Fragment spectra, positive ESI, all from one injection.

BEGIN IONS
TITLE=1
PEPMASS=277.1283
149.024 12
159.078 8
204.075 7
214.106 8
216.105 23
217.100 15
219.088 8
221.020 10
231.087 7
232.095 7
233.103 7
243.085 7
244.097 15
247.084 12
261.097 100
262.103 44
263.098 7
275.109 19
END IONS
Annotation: Assigned ions: 261.097 C12H13N4O3+, 233.103 C11H13N4O2+, 231.087 C11H11N4O2+. Ion C13H17N4O3+, likely [M+H]+ of C13H16N4O3; structure open. RT = 0.6 min

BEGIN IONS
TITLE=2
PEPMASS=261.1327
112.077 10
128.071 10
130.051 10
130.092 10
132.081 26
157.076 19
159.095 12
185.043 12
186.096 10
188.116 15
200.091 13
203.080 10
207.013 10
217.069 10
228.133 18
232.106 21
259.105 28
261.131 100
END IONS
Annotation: By mass alone: 157.076 C10H9N2+, 132.081 C9H10N+. No confident formula. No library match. RT = 0.7 min

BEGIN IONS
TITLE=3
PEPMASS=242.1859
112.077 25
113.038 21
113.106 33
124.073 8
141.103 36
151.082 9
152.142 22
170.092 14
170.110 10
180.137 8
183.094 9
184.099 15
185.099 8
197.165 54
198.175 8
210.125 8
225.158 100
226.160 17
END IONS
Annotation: Precursor loses CH3NO to 197.165. Ion C12H24N3O2+, likely [M+H]+ of C12H23N3O2; structure open. Confidence 0.74. RT = 0.8 min

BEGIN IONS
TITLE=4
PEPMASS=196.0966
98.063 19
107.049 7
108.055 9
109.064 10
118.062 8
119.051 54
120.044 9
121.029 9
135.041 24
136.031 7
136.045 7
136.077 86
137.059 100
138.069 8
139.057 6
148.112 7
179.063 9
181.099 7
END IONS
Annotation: Precursor loses C2H4O2 to 136.077. Best ion formula, uncertain: C10H14NO3+. The call may need more than this one scan. RT = 0.9 min

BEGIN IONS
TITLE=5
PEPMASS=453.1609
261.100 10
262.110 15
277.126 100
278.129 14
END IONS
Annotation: Ion C19H25N4O9+, likely [M+H]+ of C19H24N4O9; structure open. Class: Organooxygen compounds. Confidence 0.88. RT = 0.9 min

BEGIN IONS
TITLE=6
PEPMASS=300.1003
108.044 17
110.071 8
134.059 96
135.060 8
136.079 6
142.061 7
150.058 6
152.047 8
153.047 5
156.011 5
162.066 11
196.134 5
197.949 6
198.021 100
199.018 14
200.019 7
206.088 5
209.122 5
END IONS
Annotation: Fragment formulas: 198.021 C8H8NO3S+, 162.066 C8H8N3O+, 142.061 C5H8N3O2+, 134.059 C8H8NO+, 110.071 C5H8N3+, 108.044 C6H6NO+. Ion C12H18N3O4S+, likely [M+H]+ of C12H17N3O4S; structure open. Confidence 0.77. RT = 1.2 min

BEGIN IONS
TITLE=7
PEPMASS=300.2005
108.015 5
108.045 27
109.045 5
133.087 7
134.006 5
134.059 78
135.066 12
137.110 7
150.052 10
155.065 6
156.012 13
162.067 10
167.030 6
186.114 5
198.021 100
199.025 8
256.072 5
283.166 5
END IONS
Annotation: No confident formula. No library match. RT = 1.7 min

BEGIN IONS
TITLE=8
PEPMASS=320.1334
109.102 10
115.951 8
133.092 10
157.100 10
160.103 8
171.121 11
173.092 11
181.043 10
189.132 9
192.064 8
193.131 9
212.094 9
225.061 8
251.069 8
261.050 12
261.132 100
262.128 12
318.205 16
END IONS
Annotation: Formula candidates: C13H22NO8+, score 0.16. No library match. RT = 1.7 min

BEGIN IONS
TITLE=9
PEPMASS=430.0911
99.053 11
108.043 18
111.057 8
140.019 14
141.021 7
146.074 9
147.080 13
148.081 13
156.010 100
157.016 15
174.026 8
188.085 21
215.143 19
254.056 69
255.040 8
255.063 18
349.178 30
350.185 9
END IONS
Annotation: Best ion formula, uncertain: C16H20N3O9S+. This scan alone may not settle the call. Confidence 0.81. RT = 2.1 min

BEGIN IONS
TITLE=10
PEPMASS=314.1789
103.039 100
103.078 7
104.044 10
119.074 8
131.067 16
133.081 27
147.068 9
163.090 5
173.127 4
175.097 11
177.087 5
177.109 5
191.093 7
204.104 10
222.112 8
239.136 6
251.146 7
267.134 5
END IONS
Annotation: Best ion formula, uncertain: C12H28NO8+. This scan alone may not settle the call. Confidence 0.79. RT = 2.3 min

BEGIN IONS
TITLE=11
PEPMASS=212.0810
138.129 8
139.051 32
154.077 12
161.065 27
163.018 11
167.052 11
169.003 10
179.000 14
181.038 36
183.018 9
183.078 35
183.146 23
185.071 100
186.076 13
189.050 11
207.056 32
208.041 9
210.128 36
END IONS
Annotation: Precursor loses HCN to 185.071. Best ion formula, uncertain: C12H10N3O+. RT = 2.9 min

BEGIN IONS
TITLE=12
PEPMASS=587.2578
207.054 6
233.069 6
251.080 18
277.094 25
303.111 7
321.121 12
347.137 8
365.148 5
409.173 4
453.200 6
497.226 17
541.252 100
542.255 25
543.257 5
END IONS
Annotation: Precursor loses CH2O2 to 541.252. Formula candidates: C30H39N2O10+, score 0.77. Top candidate: [M+H]+ of C30H38N2O10. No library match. RT = 3.1 min

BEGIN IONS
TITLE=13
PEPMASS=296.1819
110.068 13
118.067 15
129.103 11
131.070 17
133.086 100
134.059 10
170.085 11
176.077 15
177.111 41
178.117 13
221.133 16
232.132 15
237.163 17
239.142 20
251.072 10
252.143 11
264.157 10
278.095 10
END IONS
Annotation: Precursor loses CH4O to 264.157. Best ion formula, uncertain: C14H27NNaO4+. RT = 3.3 min

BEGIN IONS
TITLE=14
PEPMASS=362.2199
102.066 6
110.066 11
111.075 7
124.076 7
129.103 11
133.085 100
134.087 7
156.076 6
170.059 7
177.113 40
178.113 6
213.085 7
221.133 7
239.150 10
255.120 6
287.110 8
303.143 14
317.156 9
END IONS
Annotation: By mass alone: 156.076 C6H10N3O2+, 133.085 C6H13O3+. Often a marker: 133.085 (polyethylene glycol unit); isomers are possible. No confident formula. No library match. RT = 3.5 min

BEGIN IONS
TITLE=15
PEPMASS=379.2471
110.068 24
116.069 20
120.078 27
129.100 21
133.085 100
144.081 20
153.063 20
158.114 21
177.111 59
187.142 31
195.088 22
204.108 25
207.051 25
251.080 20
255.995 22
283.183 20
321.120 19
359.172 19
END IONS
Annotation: By mass alone: 144.081 C10H10N+, 133.085 C6H13O3+. Often a marker: 133.085 (polyethylene glycol unit); isomers are possible. No confident formula. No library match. RT = 3.5 min

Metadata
Source given for the study: animalia
Acquired on: maXis
Preparation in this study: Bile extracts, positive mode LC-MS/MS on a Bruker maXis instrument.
Material: bile
Method: positive mode LC-MS/MS, maXis
Data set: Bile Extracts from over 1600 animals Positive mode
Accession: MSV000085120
